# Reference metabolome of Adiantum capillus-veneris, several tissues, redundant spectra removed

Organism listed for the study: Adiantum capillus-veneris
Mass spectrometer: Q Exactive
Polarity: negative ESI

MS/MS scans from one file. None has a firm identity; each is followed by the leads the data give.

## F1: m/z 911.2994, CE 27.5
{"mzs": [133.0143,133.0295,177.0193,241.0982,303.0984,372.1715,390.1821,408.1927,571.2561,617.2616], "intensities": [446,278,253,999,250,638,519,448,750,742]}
Not annotated.

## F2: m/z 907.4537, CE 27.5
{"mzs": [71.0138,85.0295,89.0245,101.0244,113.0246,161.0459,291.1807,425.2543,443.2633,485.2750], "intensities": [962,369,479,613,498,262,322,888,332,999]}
Fragments with one fitting formula: 161.0459 C6H9O5-, 113.0246 C5H5O3-, 101.0244 C4H5O3-, 89.0245 C3H5O3-, 85.0295 C4H5O2-, 71.0138 C3H3O2-. Commonly read as 161.0459 (hexose fragment), 113.0246 (hexuronic acid or hexose fragment), 89.0245 (lactate), though other structures fit.

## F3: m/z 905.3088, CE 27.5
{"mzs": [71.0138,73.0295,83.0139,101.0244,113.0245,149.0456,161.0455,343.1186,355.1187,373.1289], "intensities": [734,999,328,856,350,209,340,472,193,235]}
Ion formula probably C43H53O21-.
Peak formulas, by exact mass: 71.0138 = C3H3O2- | 73.0295 = C3H5O2- | 83.0139 = C4H3O2- | 101.0244 = C4H5O3- | 113.0245 = C5H5O3- | 149.0456 = C5H9O5- | 161.0455 = C6H9O5- | 343.1186 = C19H19O6- | 355.1187 = C20H19O6-

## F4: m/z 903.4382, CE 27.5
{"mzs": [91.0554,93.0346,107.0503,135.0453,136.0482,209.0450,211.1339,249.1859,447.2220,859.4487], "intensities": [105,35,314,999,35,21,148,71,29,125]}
Losses from the precursor: CO2 to 859.4487. Fragments with one fitting formula: 107.0503 C7H7O-, 91.0554 C7H7-.

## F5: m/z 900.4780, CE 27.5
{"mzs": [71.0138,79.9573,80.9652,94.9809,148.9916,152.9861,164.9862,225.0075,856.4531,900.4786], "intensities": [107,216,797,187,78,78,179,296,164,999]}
Fragments with one fitting formula: 71.0138 C3H3O2-.

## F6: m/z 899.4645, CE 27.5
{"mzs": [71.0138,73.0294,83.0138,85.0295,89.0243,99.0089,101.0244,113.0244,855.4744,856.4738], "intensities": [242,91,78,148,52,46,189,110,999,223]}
C45H71O18-; most likely C45H72O18 as [M-H]-. No structure assigned.
Peak formulas, by exact mass: 71.0138 = C3H3O2- | 73.0294 = C3H5O2- | 83.0138 = C4H3O2- | 85.0295 = C4H5O2- | 89.0243 = C3H5O3- | 99.0089 = C4H3O3- | 101.0244 = C4H5O3- | 113.0244 = C5H5O3- | 855.4744 = C44H71O16- loss of CO2

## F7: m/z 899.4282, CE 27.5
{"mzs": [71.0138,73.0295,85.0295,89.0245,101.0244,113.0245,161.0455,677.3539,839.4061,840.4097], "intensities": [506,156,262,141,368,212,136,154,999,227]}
The ion is C44H67O19-.
Peak formulas, by exact mass: 71.0138 = C3H3O2- | 73.0295 = C3H5O2- | 85.0295 = C4H5O2- | 89.0245 = C3H5O3- | 101.0244 = C4H5O3- | 113.0245 = C5H5O3- | 161.0455 = C6H9O5- | 677.3539 = C36H53O12-

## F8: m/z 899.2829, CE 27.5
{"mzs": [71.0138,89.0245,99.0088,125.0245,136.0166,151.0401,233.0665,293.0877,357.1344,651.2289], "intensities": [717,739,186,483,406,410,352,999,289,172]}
Ion formula probably C40H51O23-.
Peak formulas, by exact mass: 71.0138 = C3H3O2- | 89.0245 = C3H5O3- | 99.0088 = C4H3O3- | 125.0245 = C6H5O3- | 136.0166 = C7H4O3-• | 151.0401 = C8H7O3- | 233.0665 = C9H13O7- | 293.0877 = C11H17O9- | 357.1344 = C20H21O6-

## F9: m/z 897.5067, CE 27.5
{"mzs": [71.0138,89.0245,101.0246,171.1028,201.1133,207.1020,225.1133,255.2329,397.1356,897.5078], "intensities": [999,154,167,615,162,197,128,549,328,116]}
C43H77O19-; most likely C43H78O19 as [M-H]-. No structure assigned.
Peak formulas, by exact mass: 71.0138 = C3H3O2- | 89.0245 = C3H5O3- | 101.0246 = C4H5O3- | 171.1028 = C9H15O3- | 201.1133 = C10H17O4- | 225.1133 = C12H17O4- | 255.2329 = C16H31O2- | 397.1356 = C15H25O12- | 897.5078 = C43H77O19- (precursor)

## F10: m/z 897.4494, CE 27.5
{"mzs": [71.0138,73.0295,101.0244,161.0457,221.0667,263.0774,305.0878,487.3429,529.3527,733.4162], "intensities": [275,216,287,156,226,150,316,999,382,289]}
C45H69O18-; most likely C45H70O18 as [M-H]-. No structure assigned.
Peak formulas, by exact mass: 71.0138 = C3H3O2- | 73.0295 = C3H5O2- | 101.0244 = C4H5O3- | 161.0457 = C6H9O5- | 221.0667 = C8H13O7- | 263.0774 = C10H15O8- | 305.0878 = C12H17O9- | 487.3429 = C30H47O5-

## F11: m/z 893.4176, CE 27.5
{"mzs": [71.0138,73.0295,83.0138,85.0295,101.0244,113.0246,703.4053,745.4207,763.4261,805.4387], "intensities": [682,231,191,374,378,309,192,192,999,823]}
Ion formula probably C45H65O18-.
Peak formulas, by exact mass: 71.0138 = C3H3O2- | 73.0295 = C3H5O2- | 83.0138 = C4H3O2- | 85.0295 = C4H5O2- | 101.0244 = C4H5O3- | 113.0246 = C5H5O3- | 745.4207 = C41H61O12- loss of C4H4O6 | 805.4387 = C43H65O14- loss of C2O4

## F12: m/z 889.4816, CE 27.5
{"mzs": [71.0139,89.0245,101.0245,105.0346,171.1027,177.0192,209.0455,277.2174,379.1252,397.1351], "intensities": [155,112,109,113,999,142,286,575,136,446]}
Ion formula probably C44H73O18-.
Peak formulas, by exact mass: 71.0139 = C3H3O2- | 89.0245 = C3H5O3- | 101.0245 = C4H5O3- | 105.0346 = C7H5O- | 171.1027 = C9H15O3- | 177.0192 = C9H5O4- | 209.0455 = C10H9O5- | 277.2174 = C18H29O2- | 379.1252 = C15H23O11- | 397.1351 = C15H25O12-

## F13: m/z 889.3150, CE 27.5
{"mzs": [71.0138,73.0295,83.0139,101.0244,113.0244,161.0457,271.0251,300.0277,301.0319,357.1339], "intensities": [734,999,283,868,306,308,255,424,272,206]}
Fragments with one fitting formula: 161.0457 C6H9O5-, 113.0244 C5H5O3-, 101.0244 C4H5O3-, 83.0139 C4H3O2-, 73.0295 C3H5O2-, 71.0138 C3H3O2-. Commonly read as 161.0457 (hexose fragment), 113.0244 (hexuronic acid or hexose fragment), though other structures fit.

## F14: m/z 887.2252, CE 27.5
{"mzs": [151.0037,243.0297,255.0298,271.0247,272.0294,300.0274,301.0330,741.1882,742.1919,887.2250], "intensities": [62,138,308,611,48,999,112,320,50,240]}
[M-H]- of C41H44O22; probably camelliquercetiside C, CC1OC(OCC2OC(Oc3c(-c4ccc(O)c(O)c4)oc4cc(O)cc(O)c4c3=O)C(OC(=O)C=Cc3ccc(O)cc3)C(OC3OCC(O)C(O)C3O)C2O)C(O)C(O)C1O or a near isomer. Likely class: Flavonoids.
Peak formulas, by exact mass: 243.0297 = C13H7O5- | 300.0274 = C15H8O7-• | 741.1882 = C32H37O20- loss of C9H6O2 | 887.2250 = C41H43O22- (precursor)

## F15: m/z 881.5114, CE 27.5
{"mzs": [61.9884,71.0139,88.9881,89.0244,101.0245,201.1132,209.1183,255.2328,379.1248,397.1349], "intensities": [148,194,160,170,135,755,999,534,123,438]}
Fragments with one fitting formula: 101.0245 C4H5O3-, 89.0244 C3H5O3-, 71.0139 C3H3O2-. Commonly read as 89.0244 (lactate), though other structures fit.

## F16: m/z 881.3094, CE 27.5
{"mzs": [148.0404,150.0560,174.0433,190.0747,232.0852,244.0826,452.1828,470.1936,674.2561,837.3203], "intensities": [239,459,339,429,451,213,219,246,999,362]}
Losses from the precursor: CO2 to 837.3203. Fragments with one fitting formula: 150.0560 C8H8NO2-, 148.0404 C8H6NO2-.

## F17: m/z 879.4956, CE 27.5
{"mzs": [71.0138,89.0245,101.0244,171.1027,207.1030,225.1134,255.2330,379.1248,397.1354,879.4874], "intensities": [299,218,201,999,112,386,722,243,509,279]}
C43H75O18-; most likely C43H76O18 as [M-H]-. No structure assigned.
Peak formulas, by exact mass: 71.0138 = C3H3O2- | 89.0245 = C3H5O3- | 101.0244 = C4H5O3- | 171.1027 = C9H15O3- | 207.1030 = C12H15O3- | 225.1134 = C12H17O4- | 255.2330 = C16H31O2- | 379.1248 = C15H23O11- | 397.1354 = C15H25O12-

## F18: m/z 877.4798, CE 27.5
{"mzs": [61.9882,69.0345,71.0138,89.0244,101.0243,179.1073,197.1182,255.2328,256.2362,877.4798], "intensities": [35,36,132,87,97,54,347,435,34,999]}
Ion formula probably C43H73O18-.
Peak formulas, by exact mass: 69.0345 = C4H5O- | 71.0138 = C3H3O2- | 89.0244 = C3H5O3- | 101.0243 = C4H5O3- | 179.1073 = C11H15O2- | 197.1182 = C11H17O3- | 255.2328 = C16H31O2- | 877.4798 = C43H73O18- (precursor)

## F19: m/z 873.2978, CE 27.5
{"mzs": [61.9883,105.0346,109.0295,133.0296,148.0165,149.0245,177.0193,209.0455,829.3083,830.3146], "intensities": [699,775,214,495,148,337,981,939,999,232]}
Losses from the precursor: CO2 to 829.3083. Fragments with one fitting formula: 149.0245 C8H5O3-, 109.0295 C6H5O2-.

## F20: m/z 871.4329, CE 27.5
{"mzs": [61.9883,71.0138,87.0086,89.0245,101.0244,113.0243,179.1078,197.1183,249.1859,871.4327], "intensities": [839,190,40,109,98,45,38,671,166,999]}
Fragments with one fitting formula: 113.0243 C5H5O3-, 101.0244 C4H5O3-, 89.0245 C3H5O3-, 71.0138 C3H3O2-.

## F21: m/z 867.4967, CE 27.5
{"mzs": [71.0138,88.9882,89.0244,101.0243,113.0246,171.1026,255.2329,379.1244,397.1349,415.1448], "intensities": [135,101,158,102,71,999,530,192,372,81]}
Ion formula probably C42H75O18-.
Peak formulas, by exact mass: 71.0138 = C3H3O2- | 88.9882 = C2HO4- | 89.0244 = C3H5O3- | 101.0243 = C4H5O3- | 113.0246 = C5H5O3- | 171.1026 = C9H15O3- | 255.2329 = C16H31O2- | 379.1244 = C15H23O11-

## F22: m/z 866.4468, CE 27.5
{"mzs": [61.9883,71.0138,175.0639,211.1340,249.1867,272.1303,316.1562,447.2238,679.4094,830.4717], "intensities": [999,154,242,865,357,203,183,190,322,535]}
Losses from the precursor: HCl to 830.4717. Fragments with one fitting formula: 71.0138 C3H3O2-.

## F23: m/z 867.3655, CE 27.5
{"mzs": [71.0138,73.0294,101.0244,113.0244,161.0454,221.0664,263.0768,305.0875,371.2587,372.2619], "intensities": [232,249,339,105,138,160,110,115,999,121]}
Ion formula probably C42H59O19-.

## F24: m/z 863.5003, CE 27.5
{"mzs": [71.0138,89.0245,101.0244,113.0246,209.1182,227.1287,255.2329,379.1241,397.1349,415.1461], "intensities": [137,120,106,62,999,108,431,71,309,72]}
Ion formula probably C43H75O17-.
Peak formulas, by exact mass: 71.0138 = C3H3O2- | 89.0245 = C3H5O3- | 101.0244 = C4H5O3- | 113.0246 = C5H5O3- | 209.1182 = C12H17O3- | 227.1287 = C12H19O4- | 255.2329 = C16H31O2- | 397.1349 = C15H25O12- | 415.1461 = C15H27O13-

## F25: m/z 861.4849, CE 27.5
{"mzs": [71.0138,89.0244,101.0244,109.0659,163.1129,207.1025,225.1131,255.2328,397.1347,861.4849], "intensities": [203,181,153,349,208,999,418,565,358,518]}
C43H73O17-; most likely C43H74O17 as [M-H]-. No structure assigned.
Peak formulas, by exact mass: 71.0138 = C3H3O2- | 89.0244 = C3H5O3- | 101.0244 = C4H5O3- | 109.0659 = C7H9O- | 163.1129 = C11H15O- | 207.1025 = C12H15O3- | 225.1131 = C12H17O4- | 255.2328 = C16H31O2- | 861.4849 = C43H73O17- (precursor)

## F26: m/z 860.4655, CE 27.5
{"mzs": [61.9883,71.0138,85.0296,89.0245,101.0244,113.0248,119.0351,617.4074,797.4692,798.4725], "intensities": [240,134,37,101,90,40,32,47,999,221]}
Fragments with one fitting formula: 101.0244 C4H5O3-, 89.0245 C3H5O3-, 71.0138 C3H3O2-.

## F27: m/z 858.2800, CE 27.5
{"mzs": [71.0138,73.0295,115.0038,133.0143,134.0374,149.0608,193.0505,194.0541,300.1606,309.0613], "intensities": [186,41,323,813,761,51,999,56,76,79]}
Fragments with one fitting formula: 115.0038 C4H3O4-, 71.0138 C3H3O2-.

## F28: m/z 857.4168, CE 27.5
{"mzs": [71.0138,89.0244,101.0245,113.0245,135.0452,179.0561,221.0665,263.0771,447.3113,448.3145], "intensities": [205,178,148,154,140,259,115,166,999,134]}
[M-H]- of C42H66O18; probably Thevetin B, COC1C(O)C(OC2CCC3(C)C(CCC4C3CCC3(C)C(C5=CC(=O)OC5)CCC43O)C2)OC(C)C1OC1OC(COC2OC(CO)C(O)C(O)C2O)C(O)C(O)C1O or a near isomer. Likely class: Steroids and steroid derivatives.
Peak formulas, by exact mass: 71.0138 = C3H3O2- | 89.0244 = C3H5O3- | 101.0245 = C4H5O3- | 113.0245 = C5H5O3- | 135.0452 = C8H7O2- | 179.0561 = C6H11O6- | 221.0665 = C8H13O7- | 263.0771 = C10H15O8- | 447.3113 = C27H43O5-

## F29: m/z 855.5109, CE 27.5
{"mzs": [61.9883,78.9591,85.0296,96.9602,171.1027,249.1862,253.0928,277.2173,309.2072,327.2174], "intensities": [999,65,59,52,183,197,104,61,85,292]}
Fragments with one fitting formula: 171.1027 C9H15O3-, 85.0296 C4H5O2-.

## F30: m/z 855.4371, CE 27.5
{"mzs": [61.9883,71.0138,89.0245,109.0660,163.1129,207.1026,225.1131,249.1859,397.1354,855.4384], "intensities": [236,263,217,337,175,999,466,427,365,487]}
Ion formula probably C43H67O17-.
Peak formulas, by exact mass: 71.0138 = C3H3O2- | 89.0245 = C3H5O3- | 109.0660 = C7H9O- | 163.1129 = C11H15O- | 207.1026 = C12H15O3- | 225.1131 = C12H17O4- | 249.1859 = C16H25O2- | 397.1354 = C15H25O12- | 855.4384 = C43H67O17- (precursor)
